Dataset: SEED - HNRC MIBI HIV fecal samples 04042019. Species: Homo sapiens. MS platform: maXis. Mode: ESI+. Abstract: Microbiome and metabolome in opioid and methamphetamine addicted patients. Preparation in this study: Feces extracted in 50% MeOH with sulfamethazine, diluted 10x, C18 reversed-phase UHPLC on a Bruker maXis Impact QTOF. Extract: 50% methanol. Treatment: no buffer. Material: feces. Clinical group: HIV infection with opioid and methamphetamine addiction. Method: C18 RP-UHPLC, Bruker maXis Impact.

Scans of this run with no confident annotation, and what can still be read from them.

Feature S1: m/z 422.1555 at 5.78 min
ions = [(169.100, 1), (201.085, 3), (215.103, 2), (241.102, 1), (242.108, 7), (243.118, 2), (254.104, 2), (255.121, 1), (256.125, 9, "C15H15FN3+"), (257.133, 3), (270.141, 100, "C16H17FN3+"), (271.144, 21), (272.149, 1), (282.140, 4, "C17H17FN3+"), (283.144, 1), (284.156, 28, "C17H19FN3+"), (285.158, 3), (298.171, 1), (300.111, 2), (315.144, 1), (328.146, 2), (342.163, 10), (343.170, 4), (344.179, 14, "C19H23FN3O2+"), (345.181, 4), (422.155, 56, "C20H25FN3O4S+ (precursor)")]
What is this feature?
Tentatively CC(C)c1nc(N(C)S(C)(=O)=O)nc(-c2ccc(F)cc2)c1C=CC1OCCO1 or a related isomer (C20H24FN3O4S, [M+H]+). Confidence 0.52.

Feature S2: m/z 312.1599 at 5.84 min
ions = [(69.070, 2), (84.081, 2), (86.096, 2), (103.055, 21, "C8H7+"), (104.057, 2), (112.076, 8, "C6H10NO+ (*C(=O)N1CCCCC1)"), (115.055, 2), (131.049, 69, "C9H7O+"), (132.053, 5), (135.045, 4), (138.092, 14, "C8H12NO+ (*C=CC(=O)N1CCCCC1)"), (141.070, 73, "C11H9+"), (142.074, 8), (153.116, 2), (159.045, 3), (161.060, 18, "C10H9O2+"), (164.107, 3), (169.065, 100, "C12H9O+"), (170.068, 11), (171.078, 2), (197.060, 25, "C13H9O2+"), (198.062, 3), (199.076, 22, "C13H11O2+ (*C=CC=CC=Cc1ccc2c(c1)OCO2)"), (200.079, 3), (201.091, 2), (227.071, 47, "C14H11O3+ (*C(=O)C=CC=CC=Cc1ccc2c(c1)OCO2)"), (228.074, 5), (312.161, 2, "C19H22NO3+ (precursor)")]
Which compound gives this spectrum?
Likely Piperettine, O=C(C=CC=CC=Cc1ccc2c(c1)OCO2)N1CCCCC1 (C19H21NO3, [M+H]+). Class: Benzodioxoles. Confidence 0.71.
Candidates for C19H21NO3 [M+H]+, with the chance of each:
  Piperettine, O=C(C=CC=CC=Cc1ccc2c(c1)OCO2)N1CCCCC1: 0.71
  not listed: 0.29

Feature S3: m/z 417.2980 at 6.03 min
ions = [(69.071, 7, "C5H9+"), (74.025, 6), (81.071, 7), (83.086, 7, "C6H11+"), (88.041, 21), (95.085, 12, "C7H11+"), (106.050, 24, "C3H8NO3+"), (107.086, 9, "C8H11+"), (109.100, 9), (111.079, 6), (116.035, 43, "C4H6NO3+"), (121.102, 12, "C9H13+"), (134.046, 100, "C4H8NO4+"), (135.046, 10), (135.119, 13), (145.062, 49, "C5H9N2O3+"), (147.116, 10, "C11H15+"), (149.134, 12), (161.134, 12), (163.074, 7), (219.211, 9, "C16H27+"), (237.222, 14, "C16H29O+"), (255.213, 8, "C19H27+"), (265.255, 6, "C18H33O+"), (266.248, 21, "C17H32NO+"), (267.248, 7), (381.279, 6), (399.288, 6, "C21H39N2O5+")]
Annotation?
C21H41N2O6+; most likely C21H40N2O6 as [M+H]+. No structure assigned. Class: Carboxylic acids and derivatives. A better scan would help confirm this. Confidence 0.88.
Candidates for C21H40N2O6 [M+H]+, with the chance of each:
  CCCCCCCCCCCCCC(O)CC(=O)NCC(=O)NC(CO)C(=O)O (in silico): 0.12
  CC(C)CCCCCCCCCCC(O)CC(=O)NCC(=O)NC(CO)C(=O)O (in silico): 0.05
  not listed: 0.83
